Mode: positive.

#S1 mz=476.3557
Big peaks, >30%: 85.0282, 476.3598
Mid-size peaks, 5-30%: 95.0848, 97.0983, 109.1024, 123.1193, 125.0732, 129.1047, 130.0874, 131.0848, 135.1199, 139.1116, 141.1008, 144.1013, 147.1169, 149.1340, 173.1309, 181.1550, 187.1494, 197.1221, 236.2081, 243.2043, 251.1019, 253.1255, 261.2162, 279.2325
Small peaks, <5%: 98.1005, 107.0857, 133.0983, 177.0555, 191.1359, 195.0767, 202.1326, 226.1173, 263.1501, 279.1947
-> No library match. No confident formula. By mass alone: 147.1169 C11H15+, 107.0857 C8H11+, 85.0282 C4H5O2+. Elutes at 4.5 min.

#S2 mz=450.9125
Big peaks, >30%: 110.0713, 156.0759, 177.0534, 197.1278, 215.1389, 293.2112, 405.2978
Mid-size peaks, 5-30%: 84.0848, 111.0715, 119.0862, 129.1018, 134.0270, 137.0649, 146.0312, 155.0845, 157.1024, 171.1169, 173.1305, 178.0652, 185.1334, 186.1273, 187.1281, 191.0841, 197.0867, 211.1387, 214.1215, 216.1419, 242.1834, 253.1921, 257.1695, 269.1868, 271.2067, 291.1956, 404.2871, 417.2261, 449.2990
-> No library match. No confident formula. By mass alone: 171.1169 C13H15+, 119.0862 C9H11+. Elutes at 4.7 min.

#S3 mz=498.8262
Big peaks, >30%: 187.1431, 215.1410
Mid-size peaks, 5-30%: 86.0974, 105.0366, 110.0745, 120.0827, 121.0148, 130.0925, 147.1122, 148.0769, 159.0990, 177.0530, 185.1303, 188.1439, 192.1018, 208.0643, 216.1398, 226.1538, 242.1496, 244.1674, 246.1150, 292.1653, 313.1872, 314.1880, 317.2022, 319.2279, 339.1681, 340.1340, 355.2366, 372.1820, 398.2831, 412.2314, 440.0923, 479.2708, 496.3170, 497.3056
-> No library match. No confident formula. By mass alone: 147.1122 C6H15N2O2+, 86.0974 C5H12N+. Elutes at 4.7 min.

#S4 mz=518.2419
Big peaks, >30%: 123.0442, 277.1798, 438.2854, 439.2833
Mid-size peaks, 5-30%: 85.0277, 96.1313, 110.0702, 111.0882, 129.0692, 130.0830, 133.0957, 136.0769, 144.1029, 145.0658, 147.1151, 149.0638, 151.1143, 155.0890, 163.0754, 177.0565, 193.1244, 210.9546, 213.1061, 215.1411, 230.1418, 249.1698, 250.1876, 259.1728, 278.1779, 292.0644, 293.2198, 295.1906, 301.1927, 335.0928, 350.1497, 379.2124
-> C24H40NO9S+; most likely C24H39NO9S as [M+H]+. No structure assigned. Elutes at 4.8 min.
Peaks: 85.0277: C4H5O2+ | 123.0442: C7H7O2+ | 129.0692: C10H9+ | 144.1029: C7H14NO2+ | 145.0658: C10H9O+ | 149.0638: C6H13O2S+ | 155.0890: C9H15S+ | 163.0754: C10H11O2+ | 177.0565: C7H13O3S+ | 193.1244: C9H21O2S+ | 210.9546: C4H3O8S+ | 249.1698: C12H25O5+ | 259.1728: C14H27O2S+ | 277.1798: C17H25O3+ | 278.1779: C13H28NO3S+ | 292.0644: C10H14NO9+ | 295.1906: C17H27O4+ | 301.1927: C23H25+ | 438.2854: C24H40NO6+ (SO3 lost)
Ranked candidates for C24H39NO9S [M+H]+: C[N+](C)(C)CC(CC(=O)[O-])OC(=O)CCCCCCCCCCc1cc(O)cc(OS(=O)(=O)O)c1 (in silico), p=0.22 | other, p=0.78

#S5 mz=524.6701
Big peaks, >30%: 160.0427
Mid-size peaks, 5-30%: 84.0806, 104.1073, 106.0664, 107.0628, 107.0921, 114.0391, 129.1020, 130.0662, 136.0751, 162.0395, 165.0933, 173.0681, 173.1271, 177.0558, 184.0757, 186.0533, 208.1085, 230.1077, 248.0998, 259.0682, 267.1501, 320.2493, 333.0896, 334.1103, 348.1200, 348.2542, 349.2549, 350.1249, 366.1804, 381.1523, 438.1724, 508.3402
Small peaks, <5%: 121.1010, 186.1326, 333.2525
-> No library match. No confident formula. By mass alone: 130.0662 C9H8N+, 104.1073 C5H14NO+, 84.0806 C5H10N+. Elutes at 5.4 min.

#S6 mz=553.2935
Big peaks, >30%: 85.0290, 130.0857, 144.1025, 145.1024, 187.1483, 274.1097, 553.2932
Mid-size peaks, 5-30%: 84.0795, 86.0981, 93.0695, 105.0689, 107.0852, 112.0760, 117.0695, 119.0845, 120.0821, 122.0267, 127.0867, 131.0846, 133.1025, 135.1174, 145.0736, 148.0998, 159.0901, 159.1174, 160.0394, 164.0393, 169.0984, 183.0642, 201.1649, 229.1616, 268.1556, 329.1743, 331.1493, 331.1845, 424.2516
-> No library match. No confident formula. Losses from the precursor: C5H7NO3 to 424.2516. By mass alone: 159.1174 C12H15+, 144.1025 C7H14NO2+, 135.1174 C10H15+, 117.0695 C9H9+, 107.0852 C8H11+, 93.0695 C7H9+, 85.0290 C4H5O2+, 84.0795 C5H10N+. Often a marker: 84.0795 (lysine or pipecolate immonium); isomers are possible. Elutes at 5.5 min.

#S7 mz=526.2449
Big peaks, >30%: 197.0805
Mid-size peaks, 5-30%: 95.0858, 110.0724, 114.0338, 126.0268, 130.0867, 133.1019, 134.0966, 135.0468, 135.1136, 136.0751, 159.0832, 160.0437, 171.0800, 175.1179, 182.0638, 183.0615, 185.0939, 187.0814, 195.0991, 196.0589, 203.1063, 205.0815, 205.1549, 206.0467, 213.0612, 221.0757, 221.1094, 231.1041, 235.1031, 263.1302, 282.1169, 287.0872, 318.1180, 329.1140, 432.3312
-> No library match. No confident formula. By mass alone: 134.0966 C9H12N+, 133.1019 C10H13+, 95.0858 C7H11+. Elutes at 5.5 min.

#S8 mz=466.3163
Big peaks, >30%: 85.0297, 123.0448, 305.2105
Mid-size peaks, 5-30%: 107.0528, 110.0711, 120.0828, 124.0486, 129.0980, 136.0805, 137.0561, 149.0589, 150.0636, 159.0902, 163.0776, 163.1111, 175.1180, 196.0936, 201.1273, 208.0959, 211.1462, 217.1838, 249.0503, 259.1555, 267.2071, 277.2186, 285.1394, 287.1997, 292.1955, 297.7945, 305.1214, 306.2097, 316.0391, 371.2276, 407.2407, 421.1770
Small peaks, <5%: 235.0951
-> Tentative composition C26H44NO6+. Elutes at 5.7 min.
Peaks: 123.0448: C7H7O2+ | 149.0589: C9H9O2+ | 163.1111: C11H15O+ | 201.1273: C14H17O+ | 208.0959: C11H14NO3+ | 235.0951: C13H15O4+ | 259.1555: C13H23O5+ | 287.1997: C19H27O2+ (C7H17NO4 lost) | 305.2105: C19H29O3+ (C7H15NO3 lost) | 407.2407: C23H35O6+ (C3H9N lost)

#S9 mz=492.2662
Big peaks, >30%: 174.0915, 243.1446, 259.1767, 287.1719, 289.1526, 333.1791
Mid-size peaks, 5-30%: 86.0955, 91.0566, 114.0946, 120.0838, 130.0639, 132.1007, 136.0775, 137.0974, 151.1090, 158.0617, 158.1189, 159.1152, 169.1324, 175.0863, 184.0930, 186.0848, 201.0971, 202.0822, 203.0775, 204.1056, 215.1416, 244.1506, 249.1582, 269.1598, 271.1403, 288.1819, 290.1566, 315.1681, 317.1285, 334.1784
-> Tentative composition C25H38N3O7+. Elutes at 5.8 min.
Peaks: 86.0955: C5H12N+ | 130.0639: C9H8N+ | 132.1007: C6H14NO2+ | 169.1324: C9H17N2O+ | 174.0915: C11H12NO+ | 175.0863: C10H11N2O+ | 184.0930: C4H14N3O5+ | 202.0822: C7H12N3O4+ | 249.1582: C14H21N2O2+ | 269.1598: C11H25O7+ | 271.1403: C13H21NO5+• | 288.1819: C14H26NO5+ | 289.1526: C16H21N2O3+ | 315.1681: C18H23N2O3+ (C7H15NO4 lost) | 333.1791: C18H25N2O4+ (C7H13NO3 lost)

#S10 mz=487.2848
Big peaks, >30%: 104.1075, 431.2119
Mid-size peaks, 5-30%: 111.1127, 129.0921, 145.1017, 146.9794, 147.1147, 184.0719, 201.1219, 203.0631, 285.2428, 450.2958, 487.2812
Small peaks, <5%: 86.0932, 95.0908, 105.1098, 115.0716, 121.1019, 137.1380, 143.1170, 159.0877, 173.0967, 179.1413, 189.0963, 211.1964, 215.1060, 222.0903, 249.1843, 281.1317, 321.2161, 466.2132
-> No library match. No confident formula. By mass alone: 145.1017 C11H13+, 129.0921 C7H13O2+, 104.1075 C5H14NO+. Often a marker: 104.1075 (choline); isomers are possible. Elutes at 6.1 min.

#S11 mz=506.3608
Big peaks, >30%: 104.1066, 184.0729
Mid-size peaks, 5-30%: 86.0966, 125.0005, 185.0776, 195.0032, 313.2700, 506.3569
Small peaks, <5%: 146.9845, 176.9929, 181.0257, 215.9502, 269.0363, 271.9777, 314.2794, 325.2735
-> A weak lead: LPC O-18:2, C26H52NO6P, [M+H]+. Elutes at 6.6 min.
Peaks: 86.0966: C5H12N+ | 104.1066: C5H14NO+ | 125.0005: C2H6O4P+ | 184.0729: C5H15NO4P+ | 506.3569: precursor

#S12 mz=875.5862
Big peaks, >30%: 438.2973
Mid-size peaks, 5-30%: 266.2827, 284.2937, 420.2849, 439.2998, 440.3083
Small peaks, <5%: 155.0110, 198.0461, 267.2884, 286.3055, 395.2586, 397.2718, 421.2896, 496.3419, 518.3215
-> Tentative composition C42H89N2O12P2+. Another ion of the same compound would help confirm this. Elutes at 6.7 min.
Peaks: 266.2827: C18H36N+ | 284.2937: C18H38NO+ | 420.2849: C21H43NO5P+

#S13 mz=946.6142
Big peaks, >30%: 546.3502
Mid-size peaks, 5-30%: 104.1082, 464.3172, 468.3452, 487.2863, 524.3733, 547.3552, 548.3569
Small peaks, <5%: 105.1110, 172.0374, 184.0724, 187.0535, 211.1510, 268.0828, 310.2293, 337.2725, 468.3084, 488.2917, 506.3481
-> Tentative composition C46H94NO14P2+. Another ion of the same compound would help confirm this. Elutes at 7.3 min.

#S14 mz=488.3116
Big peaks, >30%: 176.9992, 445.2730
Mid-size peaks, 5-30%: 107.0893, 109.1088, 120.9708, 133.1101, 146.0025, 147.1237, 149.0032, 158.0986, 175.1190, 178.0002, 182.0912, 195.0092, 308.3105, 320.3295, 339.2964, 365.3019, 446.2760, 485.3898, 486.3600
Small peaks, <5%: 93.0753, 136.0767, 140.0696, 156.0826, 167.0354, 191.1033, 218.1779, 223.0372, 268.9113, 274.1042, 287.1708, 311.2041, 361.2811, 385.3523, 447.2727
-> Tentative composition C23H48NNaO6P+. Elutes at 7.5 min.

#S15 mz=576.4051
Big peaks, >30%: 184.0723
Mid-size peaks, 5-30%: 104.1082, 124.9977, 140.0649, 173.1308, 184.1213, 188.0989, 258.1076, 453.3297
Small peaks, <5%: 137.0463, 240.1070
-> Likely the lipid LPC 22:2 or its isomer PC O-22:2 (C30H58NO7P, [M+H]+). A better scan would help confirm this. Elutes at 7.6 min.
Peaks: 184.0723: C5H15NO4P+

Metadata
Organism: Mus musculus
Instrument: maXis
Preparation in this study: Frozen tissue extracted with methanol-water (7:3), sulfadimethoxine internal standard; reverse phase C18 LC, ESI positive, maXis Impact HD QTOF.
Sample: treatment: vehicle gavage; material: caecum; method: C18 reverse phase, ESI positive, maXis Impact HD; health: healthy; extract: methanol-water (7:3); background: antibiotic treated (ampicillin, vancomycin, neomycin, metronidazole)
Dataset: Antibiotic Mice All Tissue
Tags: Antibiotics, Bile Acids, Mice tissue
